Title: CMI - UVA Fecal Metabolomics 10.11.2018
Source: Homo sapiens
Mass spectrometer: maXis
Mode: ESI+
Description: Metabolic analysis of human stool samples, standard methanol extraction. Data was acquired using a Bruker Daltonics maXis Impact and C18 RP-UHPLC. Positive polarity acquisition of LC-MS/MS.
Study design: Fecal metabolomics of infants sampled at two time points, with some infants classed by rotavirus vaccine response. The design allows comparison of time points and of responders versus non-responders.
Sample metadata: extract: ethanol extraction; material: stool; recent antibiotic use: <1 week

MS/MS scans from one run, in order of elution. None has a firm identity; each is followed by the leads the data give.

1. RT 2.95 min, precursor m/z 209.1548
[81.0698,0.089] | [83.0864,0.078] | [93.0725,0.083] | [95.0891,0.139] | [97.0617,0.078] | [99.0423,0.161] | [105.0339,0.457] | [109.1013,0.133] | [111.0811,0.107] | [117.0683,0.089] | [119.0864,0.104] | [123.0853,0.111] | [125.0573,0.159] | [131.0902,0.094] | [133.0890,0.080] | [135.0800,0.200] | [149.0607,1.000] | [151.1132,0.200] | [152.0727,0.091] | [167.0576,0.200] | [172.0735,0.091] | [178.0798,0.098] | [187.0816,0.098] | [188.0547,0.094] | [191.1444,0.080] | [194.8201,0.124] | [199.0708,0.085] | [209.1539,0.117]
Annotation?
Best ion formula, uncertain: C13H21O2+. Much of the strong signal is not assigned to this ion.

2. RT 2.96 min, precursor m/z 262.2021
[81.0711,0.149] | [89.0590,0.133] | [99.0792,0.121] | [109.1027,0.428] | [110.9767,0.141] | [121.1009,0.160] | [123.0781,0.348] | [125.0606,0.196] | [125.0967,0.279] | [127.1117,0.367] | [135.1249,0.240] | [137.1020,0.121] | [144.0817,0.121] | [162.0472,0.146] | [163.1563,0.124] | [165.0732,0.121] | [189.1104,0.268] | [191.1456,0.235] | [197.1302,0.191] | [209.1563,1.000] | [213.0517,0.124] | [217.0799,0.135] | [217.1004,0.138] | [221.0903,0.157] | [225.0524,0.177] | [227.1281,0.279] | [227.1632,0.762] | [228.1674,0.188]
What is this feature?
Best ion formula, uncertain: C13H28NO4+.

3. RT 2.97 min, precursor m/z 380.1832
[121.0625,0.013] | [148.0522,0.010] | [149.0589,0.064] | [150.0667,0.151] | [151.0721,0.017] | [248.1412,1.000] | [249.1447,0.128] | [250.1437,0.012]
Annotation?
[M+H]+ of C18H25N3O6, probably CCCCCC(=O)Cc1cnc2ccn(C3OC(CO)C(O)C3O)c(=O)n12. Class: Pyrimidine nucleosides.
Peak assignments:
- 248.1412 = C13H18N3O2+ (piece *n1ccc2ncc(CC(=O)CCCCC)n2c1=O)
- 150.0667 = C7H8N3O+
Structure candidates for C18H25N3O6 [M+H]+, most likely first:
- 0.76 CCCCCC(=O)Cc1cnc2ccn(C3OC(CO)C(O)C3O)c(=O)n12
- 0.24 other

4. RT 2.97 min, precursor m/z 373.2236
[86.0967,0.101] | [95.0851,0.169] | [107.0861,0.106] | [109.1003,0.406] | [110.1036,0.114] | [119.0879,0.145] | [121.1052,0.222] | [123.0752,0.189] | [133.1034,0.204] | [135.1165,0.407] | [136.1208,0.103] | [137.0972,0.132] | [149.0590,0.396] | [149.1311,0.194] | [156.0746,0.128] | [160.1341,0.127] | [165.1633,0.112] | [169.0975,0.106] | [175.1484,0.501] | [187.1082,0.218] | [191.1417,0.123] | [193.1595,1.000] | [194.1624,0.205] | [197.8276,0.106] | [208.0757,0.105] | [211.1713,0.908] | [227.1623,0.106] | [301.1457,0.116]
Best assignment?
Losses from the precursor: C6H10O5 to 211.1713, C6H12O6 to 193.1595. Fragments with one fitting formula: 107.0861 C8H11+, 86.0967 C5H12N+.

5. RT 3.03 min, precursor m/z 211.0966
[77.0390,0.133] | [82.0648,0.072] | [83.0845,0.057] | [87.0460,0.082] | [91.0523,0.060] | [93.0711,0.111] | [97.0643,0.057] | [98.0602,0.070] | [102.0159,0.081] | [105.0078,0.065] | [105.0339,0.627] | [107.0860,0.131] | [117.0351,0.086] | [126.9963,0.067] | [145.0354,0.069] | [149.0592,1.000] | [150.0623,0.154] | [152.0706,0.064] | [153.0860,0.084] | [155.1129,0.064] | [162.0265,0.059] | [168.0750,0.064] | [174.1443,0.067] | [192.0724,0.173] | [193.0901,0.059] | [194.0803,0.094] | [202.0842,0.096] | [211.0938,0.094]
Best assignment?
Likely formula C11H14O4 ([M+H]+, ion C11H15O4+).
Peak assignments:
- 149.0592 = C9H9O2+ (C2H6O2 lost)
- 117.0351 = C8H5O+ (C3H10O3 lost)
- 107.0860 = C8H11+ (C3H4O4 lost)
- 105.0339 = C7H5O+ (C4H10O3 lost)
- 97.0643 = C6H9O+ (C5H6O3 lost)
- 93.0711 = C7H9+ (C4H6O4 lost)
- 77.0390 = C6H5+ (C5H10O4 lost)
Structure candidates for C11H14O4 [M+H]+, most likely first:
- 0.19 2-(2-Hydroxyethoxy)ethyl benzoate, O=C(OCCOCCO)c1ccccc1
- 0.81 other

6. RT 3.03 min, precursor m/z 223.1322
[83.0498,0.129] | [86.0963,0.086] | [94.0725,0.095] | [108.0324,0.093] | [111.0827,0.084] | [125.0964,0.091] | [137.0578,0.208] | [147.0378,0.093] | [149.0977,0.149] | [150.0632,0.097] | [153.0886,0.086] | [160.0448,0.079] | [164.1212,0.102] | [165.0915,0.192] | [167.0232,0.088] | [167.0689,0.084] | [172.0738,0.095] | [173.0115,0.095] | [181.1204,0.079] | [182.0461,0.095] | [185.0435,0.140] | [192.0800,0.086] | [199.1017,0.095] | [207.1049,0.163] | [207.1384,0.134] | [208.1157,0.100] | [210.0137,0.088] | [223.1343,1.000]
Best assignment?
Losses from the precursor: C4H8 to 167.0689. Fragments with one fitting formula: 149.0977 C10H13O+, 86.0963 C5H12N+. Commonly read as 86.0963 (leucine or isoleucine immonium), though other structures fit.

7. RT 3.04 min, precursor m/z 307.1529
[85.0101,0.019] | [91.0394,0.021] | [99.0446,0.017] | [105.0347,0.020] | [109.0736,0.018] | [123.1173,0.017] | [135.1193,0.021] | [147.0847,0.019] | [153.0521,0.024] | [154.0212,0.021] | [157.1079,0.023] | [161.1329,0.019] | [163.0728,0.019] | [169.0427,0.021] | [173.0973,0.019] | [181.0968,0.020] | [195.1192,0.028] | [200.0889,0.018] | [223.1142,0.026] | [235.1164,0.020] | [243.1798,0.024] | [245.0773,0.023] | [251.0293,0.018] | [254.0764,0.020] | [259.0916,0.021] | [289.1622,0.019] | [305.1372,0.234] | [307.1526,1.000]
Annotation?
Best ion formula, uncertain: C15H24NaO5+. This scan alone may not settle the call.

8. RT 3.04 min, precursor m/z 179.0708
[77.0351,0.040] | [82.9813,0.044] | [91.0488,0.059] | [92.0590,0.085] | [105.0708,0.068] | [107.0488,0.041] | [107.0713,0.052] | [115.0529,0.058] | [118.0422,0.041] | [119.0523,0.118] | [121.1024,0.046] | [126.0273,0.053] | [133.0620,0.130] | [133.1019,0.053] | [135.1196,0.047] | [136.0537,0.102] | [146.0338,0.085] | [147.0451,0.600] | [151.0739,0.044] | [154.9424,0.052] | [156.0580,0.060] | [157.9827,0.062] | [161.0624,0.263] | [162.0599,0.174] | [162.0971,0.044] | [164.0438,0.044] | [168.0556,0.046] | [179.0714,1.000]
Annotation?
[M+H]+ of C10H10O3; a weak lead is Coniferyl aldehyde, COc1cc(C=CC=O)ccc1O or something close to it.

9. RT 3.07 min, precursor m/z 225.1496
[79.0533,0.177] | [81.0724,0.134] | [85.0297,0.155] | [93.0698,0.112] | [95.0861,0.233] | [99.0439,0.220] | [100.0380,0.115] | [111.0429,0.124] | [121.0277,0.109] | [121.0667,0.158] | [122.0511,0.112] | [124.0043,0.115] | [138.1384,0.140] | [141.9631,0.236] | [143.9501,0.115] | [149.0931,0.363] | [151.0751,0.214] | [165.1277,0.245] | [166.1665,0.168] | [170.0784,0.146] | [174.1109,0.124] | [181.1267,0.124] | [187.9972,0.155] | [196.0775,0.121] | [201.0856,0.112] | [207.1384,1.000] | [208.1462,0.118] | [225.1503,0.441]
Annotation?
Ion formula C13H21O3+; adduct and structure open.

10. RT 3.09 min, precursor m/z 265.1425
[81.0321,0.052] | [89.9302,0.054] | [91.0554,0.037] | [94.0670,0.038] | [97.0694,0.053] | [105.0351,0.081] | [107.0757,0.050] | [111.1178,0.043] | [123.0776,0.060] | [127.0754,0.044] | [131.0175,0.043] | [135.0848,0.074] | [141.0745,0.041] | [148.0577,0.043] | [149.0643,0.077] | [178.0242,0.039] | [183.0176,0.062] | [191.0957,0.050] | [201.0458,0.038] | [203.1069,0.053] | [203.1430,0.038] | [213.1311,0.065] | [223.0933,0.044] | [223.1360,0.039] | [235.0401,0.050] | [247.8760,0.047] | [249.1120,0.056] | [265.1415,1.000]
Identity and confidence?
Best ion formula, uncertain: C13H22NaO4+. Another ion of the same compound would help confirm this.

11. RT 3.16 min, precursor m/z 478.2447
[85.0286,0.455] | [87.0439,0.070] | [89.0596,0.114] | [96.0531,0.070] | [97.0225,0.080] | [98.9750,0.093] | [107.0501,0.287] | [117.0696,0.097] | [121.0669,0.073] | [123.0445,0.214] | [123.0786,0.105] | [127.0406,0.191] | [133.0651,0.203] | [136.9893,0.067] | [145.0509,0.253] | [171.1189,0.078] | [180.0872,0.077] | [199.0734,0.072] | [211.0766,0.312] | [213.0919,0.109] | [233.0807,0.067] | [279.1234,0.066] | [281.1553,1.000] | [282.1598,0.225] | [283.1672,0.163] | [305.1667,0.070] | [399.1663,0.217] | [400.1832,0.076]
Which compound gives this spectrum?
Likely formula C25H32O8 ([M+NH4]+, ion C25H36NO8+).
Peak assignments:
- 281.1553 = C19H21O2+ (C6H15NO6 lost)
- 279.1234 = C15H19O5+ (C10H17NO3 lost)
- 233.0807 = C13H13O4+
- 213.0919 = C14H13O2+
- 211.0766 = C14H11O2+
- 180.0872 = C6H14NO5+
- 171.1189 = C13H15+
- 145.0509 = C6H9O4+
- 133.0651 = C9H9O+
- 127.0406 = C6H7O3+
- 123.0445 = C7H7O2+
- 117.0696 = C9H9+
- 107.0501 = C7H7O+
- 89.0596 = C4H9O2+
- 87.0439 = C4H7O2+
- 85.0286 = C4H5O2+
Structure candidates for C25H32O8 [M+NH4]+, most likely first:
- 0.19 Aceroside I, OCC1OC(Oc2ccc3cc2Oc2ccc(cc2)CCC(O)CCCC3)C(O)C(O)C1O
- 0.14 Aceroside B1, OCC1OC(Oc2ccc3cc2Oc2ccc(cc2)CCCCC(O)CC3)C(O)C(O)C1O
- 0.03 OCC1OC(OC2CCCCc3ccc(O)c(c3)Oc3ccc(cc3)CC2)C(O)C(O)C1O
- 0.64 other

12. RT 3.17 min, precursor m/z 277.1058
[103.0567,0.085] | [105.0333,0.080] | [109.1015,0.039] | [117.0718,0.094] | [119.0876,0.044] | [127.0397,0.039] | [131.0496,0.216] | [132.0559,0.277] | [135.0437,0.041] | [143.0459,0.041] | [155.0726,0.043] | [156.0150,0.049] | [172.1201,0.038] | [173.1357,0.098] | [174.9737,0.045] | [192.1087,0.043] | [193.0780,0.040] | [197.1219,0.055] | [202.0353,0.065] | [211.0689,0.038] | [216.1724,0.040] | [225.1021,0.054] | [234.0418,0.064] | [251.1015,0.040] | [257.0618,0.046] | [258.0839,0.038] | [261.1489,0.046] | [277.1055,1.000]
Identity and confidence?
Fragments with one fitting formula: 109.1015 C8H13+.

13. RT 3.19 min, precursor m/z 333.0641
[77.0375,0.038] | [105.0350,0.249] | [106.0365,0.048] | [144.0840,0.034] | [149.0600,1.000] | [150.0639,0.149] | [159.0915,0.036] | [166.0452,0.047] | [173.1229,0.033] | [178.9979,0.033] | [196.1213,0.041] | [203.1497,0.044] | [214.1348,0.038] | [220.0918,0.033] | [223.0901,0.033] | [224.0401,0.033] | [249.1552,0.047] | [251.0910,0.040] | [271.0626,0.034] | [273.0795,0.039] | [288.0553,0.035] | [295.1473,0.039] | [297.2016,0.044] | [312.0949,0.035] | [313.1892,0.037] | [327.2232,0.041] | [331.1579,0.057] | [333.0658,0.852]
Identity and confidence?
[M+Na]+ of C12H14N4O4S; best candidate, uncertain: Sulfadimethoxine, COc1cc(NS(=O)(=O)c2ccc(N)cc2)nc(OC)n1. Class: Benzene and substituted derivatives. Another ion of the same compound would help confirm this.
Peak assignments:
- 333.0658 = C12H14N4NaO4S+ (precursor)
- 251.0910 = C12H12N4NaO+ (H2O3S lost)
- 149.0600 = C9H9O2+ (C3H5N4NaO2S lost)
- 105.0350 = C7H5O+

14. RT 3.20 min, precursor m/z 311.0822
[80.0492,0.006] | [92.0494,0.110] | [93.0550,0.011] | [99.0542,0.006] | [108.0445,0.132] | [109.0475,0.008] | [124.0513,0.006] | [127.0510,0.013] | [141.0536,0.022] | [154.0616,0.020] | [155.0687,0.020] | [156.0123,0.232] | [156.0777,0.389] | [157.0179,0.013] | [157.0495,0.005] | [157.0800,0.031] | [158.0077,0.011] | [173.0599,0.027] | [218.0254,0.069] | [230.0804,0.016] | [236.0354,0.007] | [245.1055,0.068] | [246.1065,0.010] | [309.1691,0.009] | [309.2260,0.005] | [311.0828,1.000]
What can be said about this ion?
[M+H]+ of C12H14N4O4S, probably Sulfadimethoxine, COc1cc(NS(=O)(=O)c2ccc(N)cc2)nc(OC)n1. Class: Benzene and substituted derivatives.
Peak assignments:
- 311.0828 = C12H15N4O4S+ (precursor)
- 245.1055 = C12H13N4O2+ (H2O2S lost)
- 218.0254 = C6H8N3O4S+ (piece *S(=O)(=O)Nc1cc(OC)nc(OC)n1)
- 156.0777 = C6H10N3O2+ (piece *Nc1cc(OC)nc(OC)n1)
- 156.0123 = C6H6NO2S+ (piece *S(=O)(=O)c1ccc(N)cc1)
- 154.0616 = C6H8N3O2+ (piece *Nc1cc(OC)nc(OC)n1)
- 108.0445 = C6H6NO+
- 92.0494 = C6H6N+ (piece *c1ccc(N)cc1)
Structure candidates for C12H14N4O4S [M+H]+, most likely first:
- 0.79 Sulfadimethoxine, COc1cc(NS(=O)(=O)c2ccc(N)cc2)nc(OC)n1
- 0.09 sulphamoprine, COc1cc(OC)nc(NS(=O)(=O)c2ccc(N)cc2)n1
- 0.05 Sulfadoxine, COc1ncnc(NS(=O)(=O)c2ccc(N)cc2)c1OC
- 0.07 other

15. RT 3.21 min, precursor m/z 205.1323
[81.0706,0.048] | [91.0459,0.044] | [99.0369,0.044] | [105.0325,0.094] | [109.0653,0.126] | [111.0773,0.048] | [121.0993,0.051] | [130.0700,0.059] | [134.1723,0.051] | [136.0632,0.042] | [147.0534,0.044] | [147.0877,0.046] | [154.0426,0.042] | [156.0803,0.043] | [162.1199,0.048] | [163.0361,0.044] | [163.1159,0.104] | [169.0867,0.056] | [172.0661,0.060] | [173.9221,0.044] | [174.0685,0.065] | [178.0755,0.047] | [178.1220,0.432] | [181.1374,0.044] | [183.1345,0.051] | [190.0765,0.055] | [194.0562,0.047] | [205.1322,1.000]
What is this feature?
Ion formula C10H18N2NaO+; adduct and structure open. Another ion of the same compound would help confirm this.

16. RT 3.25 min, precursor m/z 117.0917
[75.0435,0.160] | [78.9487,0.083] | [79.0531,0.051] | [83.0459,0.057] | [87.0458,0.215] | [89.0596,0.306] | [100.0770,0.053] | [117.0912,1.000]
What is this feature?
Likely formula C6H12O2 ([M+H]+, ion C6H13O2+). This scan alone may not settle the call.
Peak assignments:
- 117.0912 = C6H13O2+ (precursor)
- 89.0596 = C4H9O2+ (C2H4 lost)
- 75.0435 = C3H7O2+ (C3H6 lost)
Structure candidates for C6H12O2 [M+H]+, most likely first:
- 0.21 hexanoate, CCCCCC(=O)O
- 0.10 2-Methylvaleric Acid, CCCC(C)C(=O)O
- 0.10 ethyl butanoate, CCCC(=O)OCC
- 0.08 Methyl pentanoate, CCCCC(=O)OC
- 0.06 2-ethylbutyric acid, CCC(CC)C(=O)O
- 0.45 other

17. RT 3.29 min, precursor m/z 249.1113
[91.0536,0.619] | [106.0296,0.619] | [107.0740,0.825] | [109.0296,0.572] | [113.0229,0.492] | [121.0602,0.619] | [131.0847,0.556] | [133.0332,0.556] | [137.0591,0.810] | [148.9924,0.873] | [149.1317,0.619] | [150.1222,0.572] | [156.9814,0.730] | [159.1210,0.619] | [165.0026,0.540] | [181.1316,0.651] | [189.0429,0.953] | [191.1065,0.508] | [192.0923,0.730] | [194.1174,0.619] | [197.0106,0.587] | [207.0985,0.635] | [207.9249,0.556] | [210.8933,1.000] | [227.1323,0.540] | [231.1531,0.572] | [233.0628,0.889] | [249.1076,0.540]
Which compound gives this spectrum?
Best ion formula, uncertain: C12H18NaO4+. This scan alone may not settle the call.

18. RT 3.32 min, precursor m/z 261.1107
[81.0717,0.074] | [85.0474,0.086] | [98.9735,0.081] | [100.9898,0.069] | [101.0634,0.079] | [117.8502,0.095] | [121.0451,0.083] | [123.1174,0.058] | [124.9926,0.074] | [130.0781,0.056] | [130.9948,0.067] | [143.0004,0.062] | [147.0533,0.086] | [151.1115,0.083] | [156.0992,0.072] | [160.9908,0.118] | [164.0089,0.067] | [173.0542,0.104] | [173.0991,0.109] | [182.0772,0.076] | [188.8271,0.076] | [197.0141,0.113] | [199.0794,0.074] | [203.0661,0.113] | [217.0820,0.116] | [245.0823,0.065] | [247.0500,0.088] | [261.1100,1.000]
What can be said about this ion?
Best ion formula, uncertain: C13H18NaO4+. Another ion of the same compound would help confirm this.

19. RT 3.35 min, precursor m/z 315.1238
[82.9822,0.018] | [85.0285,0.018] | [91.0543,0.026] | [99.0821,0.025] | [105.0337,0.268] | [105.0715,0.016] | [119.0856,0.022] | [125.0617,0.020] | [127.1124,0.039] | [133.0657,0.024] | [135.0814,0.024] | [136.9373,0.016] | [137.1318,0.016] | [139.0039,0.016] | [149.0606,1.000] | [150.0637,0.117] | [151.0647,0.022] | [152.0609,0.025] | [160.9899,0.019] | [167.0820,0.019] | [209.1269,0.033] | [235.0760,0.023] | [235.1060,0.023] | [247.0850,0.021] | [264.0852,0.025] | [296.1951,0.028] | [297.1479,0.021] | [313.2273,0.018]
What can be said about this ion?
[M+H]+ of C18H18O5, probably Diethylene glycol dibenzoate, O=C(OCCOCCOC(=O)c1ccccc1)c1ccccc1.
Peak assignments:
- 149.0606 = C9H9O2+ (piece *CCOC(=O)c1ccccc1)
- 105.0337 = C7H5O+ benzoyl
Structure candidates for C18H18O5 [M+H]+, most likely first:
- 0.80 Diethylene glycol dibenzoate, O=C(OCCOCCOC(=O)c1ccccc1)c1ccccc1
- 0.20 other
